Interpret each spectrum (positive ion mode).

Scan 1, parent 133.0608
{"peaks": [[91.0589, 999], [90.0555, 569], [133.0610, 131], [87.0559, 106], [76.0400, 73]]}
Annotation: The ion is C4H9N2O3+. The spectrum may be mixed. Retention 625 s. Energy setting: 30.

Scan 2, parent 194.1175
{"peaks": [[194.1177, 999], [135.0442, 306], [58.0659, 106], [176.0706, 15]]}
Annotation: Tentatively (4-carboxyphenyl)methyl-trimethylazanium, C[N+](C)(C)Cc1ccc(C(=O)O)cc1 (C11H16NO2, [M]+). Confidence 0.58. Retention 626 s. Energy setting: 30.
Possible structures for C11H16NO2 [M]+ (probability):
(4-carboxyphenyl)methyl-trimethylazanium, C[N+](C)(C)Cc1ccc(C(=O)O)cc1 58%
(3-carboxyphenyl)methyl-trimethylazanium, C[N+](C)(C)Cc1cccc(C(=O)O)c1 6%
something else 36%
Peaks:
194.1177: precursor
135.0442: C8H7O2+ (loss of C3H9N)
58.0659: C3H8N+

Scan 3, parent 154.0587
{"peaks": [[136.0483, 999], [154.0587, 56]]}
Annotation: Likely Creatine, CN(CC(=O)O)C(=N)N (C4H9N3O2, [M+Na]+). Likely class: Carboxylic acids and derivatives. Confidence 0.75. Retention 626 s. Energy setting: 30.
Possible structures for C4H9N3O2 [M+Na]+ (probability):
Creatine, CN(CC(=O)O)C(=N)N 75%
2-carbamimidamidopropanoic acid, CC(NC(=N)N)C(=O)O 6%
something else 19%
Peaks:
154.0587: precursor
136.0483: C4H7N3NaO+ (loss of H2O)

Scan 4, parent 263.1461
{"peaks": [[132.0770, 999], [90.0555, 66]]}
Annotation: The ion is C8H19N6O4+. Likely class: Carboxylic acids and derivatives. Confidence 1.00. Retention 627 s. Energy setting: 30.
Peaks:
132.0770: C4H10N3O2+
90.0555: C3H8NO2+

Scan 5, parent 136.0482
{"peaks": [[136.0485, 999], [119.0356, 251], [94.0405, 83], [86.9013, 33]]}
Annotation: The ion is C4H7N3NaO+. This ion alone may not settle the call. Retention 628 s. Energy setting: 30.

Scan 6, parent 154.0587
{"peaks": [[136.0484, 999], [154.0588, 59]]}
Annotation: Tentatively Creatine, CN(CC(=O)O)C(=N)N (C4H9N3O2, [M+Na]+). Likely class: Carboxylic acids and derivatives. This scan alone may not settle the call. Confidence 0.69. Retention 630 s. Energy setting: 30.
Possible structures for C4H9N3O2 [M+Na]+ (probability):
Creatine, CN(CC(=O)O)C(=N)N 69%
2-carbamimidamidopropanoic acid, CC(NC(=N)N)C(=O)O 6%
something else 25%
Peaks:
154.0588: precursor
136.0484: C4H7N3NaO+ (loss of H2O)

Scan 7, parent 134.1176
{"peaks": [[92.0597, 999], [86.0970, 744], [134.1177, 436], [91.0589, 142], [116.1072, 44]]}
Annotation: The ion is C6H16NO2+. The spectrum may be mixed. Retention 630 s. Energy setting: 30.

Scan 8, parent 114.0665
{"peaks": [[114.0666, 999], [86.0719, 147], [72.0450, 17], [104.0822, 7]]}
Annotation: [M+H]+ of C4H7N3O; probably Creatinine, CN1CC(=O)NC1=N or a near isomer. Confidence 0.71. Retention 631 s. Energy setting: 30.
Possible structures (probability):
Creatinine, CN1CC(=O)NC1=N as [M+H]+ 36%
Creatine, CN(CC(=O)O)C(=N)N as [M+H-H2O]+ 5%
something else 59%
Peaks:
114.0666: precursor
86.0719: C3H8N3+ (loss of CO)
72.0450: C3H6NO+ (loss of CH2N2)

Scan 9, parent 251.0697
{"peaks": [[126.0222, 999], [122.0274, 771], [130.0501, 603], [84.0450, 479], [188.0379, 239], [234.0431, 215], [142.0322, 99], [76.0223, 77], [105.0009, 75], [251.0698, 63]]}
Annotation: Likely gamma-Glutamylcysteine, NC(CCC(=O)NC(CS)C(=O)O)C(=O)O (C8H14N2O5S, [M+H]+). Confidence 0.78. Retention 631 s. Energy setting: 30.
Possible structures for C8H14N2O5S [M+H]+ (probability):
gamma-Glutamylcysteine, NC(CCC(=O)NC(CS)C(=O)O)C(=O)O 78%
something else 22%
Peaks:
251.0698: precursor
234.0431: C8H12NO5S+ (loss of NH3)
188.0379: C7H10NO3S+ (loss of CH5NO2)
142.0322: C6H8NOS+
130.0501: C5H8NO3+ from *C(=O)CCC(N)C(=O)O
126.0222: C2H8NO3S+
122.0274: C3H8NO2S+
105.0009: C3H5O2S+
84.0450: C4H6NO+
76.0223: C2H6NS+

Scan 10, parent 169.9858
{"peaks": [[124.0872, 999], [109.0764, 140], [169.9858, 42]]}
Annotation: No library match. Formula: undetermined. Retention 633 s. Energy setting: 30.

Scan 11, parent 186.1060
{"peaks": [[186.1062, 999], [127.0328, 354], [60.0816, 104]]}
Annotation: The ion is C8H16N3S+. Possibly formed in the source. Confidence 1.00. Retention 633 s. Energy setting: 30.
Peaks:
186.1062: precursor
127.0328: C5H7N2S+ (loss of C3H9N)
60.0816: C3H10N+

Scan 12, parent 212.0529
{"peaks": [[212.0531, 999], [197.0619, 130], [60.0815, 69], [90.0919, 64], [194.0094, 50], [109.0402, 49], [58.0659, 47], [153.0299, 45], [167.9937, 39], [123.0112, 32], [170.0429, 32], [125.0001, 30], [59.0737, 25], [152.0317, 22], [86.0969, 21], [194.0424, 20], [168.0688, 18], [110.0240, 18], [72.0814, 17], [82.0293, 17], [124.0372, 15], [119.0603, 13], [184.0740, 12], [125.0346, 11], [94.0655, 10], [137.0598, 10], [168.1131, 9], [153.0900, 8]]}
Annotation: The ion is C7H11NNaO5+. This scan alone may not settle the call. Retention 634 s. Energy setting: 30.

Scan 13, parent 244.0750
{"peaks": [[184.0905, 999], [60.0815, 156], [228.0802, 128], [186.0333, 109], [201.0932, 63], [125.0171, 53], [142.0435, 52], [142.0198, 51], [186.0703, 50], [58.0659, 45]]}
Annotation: The ion is C9H14N3O3S+. This scan alone may not settle the call. Confidence 0.97. Retention 634 s. Energy setting: 30.
Peaks:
186.0703: C7H12N3OS+ (loss of C2H2O2)
186.0333: C6H8N3O2S+ (loss of C3H6O)
142.0435: C5H8N3S+
125.0171: C5H5N2S+
60.0815: C3H10N+
58.0659: C3H8N+

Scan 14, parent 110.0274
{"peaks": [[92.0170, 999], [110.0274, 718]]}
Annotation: Tentatively Hypotaurine, NCCS(=O)O (C2H7NO2S, [M+H]+). Confidence 0.66. Retention 634 s. Energy setting: 30.
Possible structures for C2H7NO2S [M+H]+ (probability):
Hypotaurine, NCCS(=O)O 66%
something else 34%
Peaks:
110.0274: precursor
92.0170: C2H6NOS+ (loss of H2O)

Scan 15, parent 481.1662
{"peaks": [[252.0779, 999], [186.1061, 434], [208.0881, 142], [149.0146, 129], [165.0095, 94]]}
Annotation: Likely Ergothioneine, C[N+](C)(C)C(Cc1cnc([S-])[nH]1)C(=O)O (C9H15N3O2S, [2M+Na]+). This ion alone may not settle the call. Confidence 0.72. Retention 634 s. Energy setting: 30.
Peaks:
186.1061: C8H16N3S+ from *C(Cc1cnc([S-])[nH]1)[N+](C)(C)C
165.0095: C5H6N2NaOS+
149.0146: C5H6N2NaS+

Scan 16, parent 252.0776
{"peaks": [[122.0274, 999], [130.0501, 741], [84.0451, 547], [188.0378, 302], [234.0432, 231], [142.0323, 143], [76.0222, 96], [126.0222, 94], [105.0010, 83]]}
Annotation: Likely Ergothioneine, C[N+](C)(C)C(Cc1cnc([S-])[nH]1)C(=O)O (C9H15N3O2S, [M+Na]+). Likely class: Carboxylic acids and derivatives. This ion alone may not settle the call. Confidence 0.72. Retention 635 s. Energy setting: 30.
Peaks:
142.0323: C6H8NOS+
130.0501: C6H7N2Na+•
122.0274: C3H8NO2S+
105.0010: C3H5O2S+
84.0451: C4H6NO+
76.0222: C2H6NS+

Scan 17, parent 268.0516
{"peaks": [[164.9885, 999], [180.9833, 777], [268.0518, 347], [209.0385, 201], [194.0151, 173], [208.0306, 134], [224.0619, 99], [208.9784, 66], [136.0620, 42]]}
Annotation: Likely Ergothioneine, C[N+](C)(C)C(Cc1cnc([S-])[nH]1)C(=O)O (C9H15N3O2S, [M+K]+). This ion alone may not settle the call. Confidence 0.72. Retention 635 s. Energy setting: 30.
Peaks:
268.0518: precursor
224.0619: C8H15KN3S+ (loss of CO2)
208.9784: C6H6KN2O2S+ from *C(Cc1cnc([S-])[nH]1)C(=O)O
208.0306: C7H11KN3S+ (loss of C2H4O2)
194.0151: C6H9KN3S+ (loss of C3H6O2)
180.9833: C5H6KN2OS+ (loss of C4H9NO)
164.9885: C5H6KN2S+

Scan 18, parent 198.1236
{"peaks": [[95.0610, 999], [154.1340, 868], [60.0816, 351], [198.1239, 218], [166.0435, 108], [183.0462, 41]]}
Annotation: Tentatively Hercynine, C[N+](C)(C)C(Cc1cnc[nH]1)C(=O)[O-] (C9H15N3O2, [M+H]+). Likely class: Carboxylic acids and derivatives. Confidence 0.70. Retention 635 s. Energy setting: 30.
Possible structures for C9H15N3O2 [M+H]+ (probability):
Hercynine, C[N+](C)(C)C(Cc1cnc[nH]1)C(=O)[O-] 70%
something else 30%
Peaks:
198.1239: precursor
154.1340: C8H16N3+ (loss of CO2)
95.0610: C5H7N2+
60.0816: C3H10N+

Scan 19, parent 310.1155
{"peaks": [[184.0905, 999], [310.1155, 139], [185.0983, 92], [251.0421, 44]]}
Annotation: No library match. Formula: undetermined. Retention 636 s. Energy setting: 30.

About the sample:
Source: Mus musculus
MS platform: Thermo Q Exactive HF-X Orbitrap
Treatment: fasting 18 h
Extract: acetonitrile/methanol/water 4/4/2
Material: Liver
Genotype: hepatic Pptc7 knockout
Method: HILIC positive mode
Run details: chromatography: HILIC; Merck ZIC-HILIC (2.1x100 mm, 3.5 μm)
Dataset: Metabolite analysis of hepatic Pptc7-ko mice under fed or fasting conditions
